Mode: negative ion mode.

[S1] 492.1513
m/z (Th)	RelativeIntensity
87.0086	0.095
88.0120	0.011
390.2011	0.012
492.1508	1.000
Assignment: Tentative composition C25H28ClO8-. What was isolated is the M+1 isotope of that ion. (p = 0.68).
